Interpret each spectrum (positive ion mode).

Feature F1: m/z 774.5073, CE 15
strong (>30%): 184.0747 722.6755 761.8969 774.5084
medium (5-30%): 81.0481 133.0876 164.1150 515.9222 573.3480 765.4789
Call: Tentative composition C44H73NO8P+. The spectrum may be mixed. It comes off at 656 s.

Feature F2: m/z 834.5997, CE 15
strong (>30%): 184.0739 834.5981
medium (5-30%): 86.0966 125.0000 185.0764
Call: Likely the lipid PC 40:6 (C48H84NO8P, [M+H]+). This scan alone may not settle the call. (p = 0.71) The spectrum may be mixed. It comes off at 662 s.
Fragment ions: 86.0966 C5H12N+ | 125.0000 C2H6O4P+ | 184.0739 C5H15NO4P+ | 834.5981 C48H85NO8P+ (precursor)

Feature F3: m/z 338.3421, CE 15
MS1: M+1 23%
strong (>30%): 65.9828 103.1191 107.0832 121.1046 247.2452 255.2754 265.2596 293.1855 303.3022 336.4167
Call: Composition C22H44NO+; not identified further. This scan alone may not settle the call. Some main peaks are unassigned, so the spectrum may be mixed. It comes off at 666 s.

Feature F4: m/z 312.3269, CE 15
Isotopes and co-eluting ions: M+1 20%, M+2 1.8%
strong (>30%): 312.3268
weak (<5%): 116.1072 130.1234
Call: C20H42NO+; most likely C20H41NO as [M+H]+. No structure assigned. Class: Fatty Acyls. This scan alone may not settle the call. (p = 0.84). It comes off at 674 s.
Fragment ions: 116.1072 C6H14NO+ (C14H28 lost) | 130.1234 C7H16NO+ (C13H26 lost) | 312.3268 C20H42NO+ (precursor)
Ranked candidates for C20H41NO [M+H]+: N,N-dimethyloctadecanamide, CCCCCCCCCCCCCCCCCC(=O)N(C)C 30% | none of these 70%

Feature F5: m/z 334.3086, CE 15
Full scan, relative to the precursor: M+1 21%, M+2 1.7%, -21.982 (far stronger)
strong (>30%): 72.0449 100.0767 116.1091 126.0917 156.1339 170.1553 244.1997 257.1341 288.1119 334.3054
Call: Tentative composition C20H41NNaO+. Another ion of the same compound would help confirm this. Some main peaks are unassigned, so the spectrum may be mixed. It comes off at 675 s.

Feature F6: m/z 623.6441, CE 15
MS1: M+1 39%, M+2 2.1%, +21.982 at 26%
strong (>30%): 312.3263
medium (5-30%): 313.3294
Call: Tentative composition C40H83N2O2+. (p = 0.79). It comes off at 676 s.
Fragment ions: 312.3263 C20H42NO+

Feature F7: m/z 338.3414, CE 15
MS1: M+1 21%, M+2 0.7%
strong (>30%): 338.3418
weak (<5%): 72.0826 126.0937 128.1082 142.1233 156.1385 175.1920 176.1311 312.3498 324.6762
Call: Tentative composition C22H44NO+. It comes off at 695 s.

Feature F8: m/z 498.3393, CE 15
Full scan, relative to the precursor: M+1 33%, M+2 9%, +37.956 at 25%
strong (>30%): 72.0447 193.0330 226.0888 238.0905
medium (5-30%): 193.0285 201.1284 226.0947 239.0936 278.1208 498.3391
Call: Tentative composition C31H48NO2S+. (p = 0.74). It comes off at 703 s.
Fragment ions: 72.0447 C3H6NO+ | 193.0330 C10H9O2S+ | 201.1284 C14H17O+ | 226.0888 C11H16NO2S+ | 238.0905 C12H16NO2S+ | 278.1208 C15H20NO2S+ | 498.3391 C31H48NO2S+ (precursor)

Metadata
Instrument: Waters SYNAPT G2-S
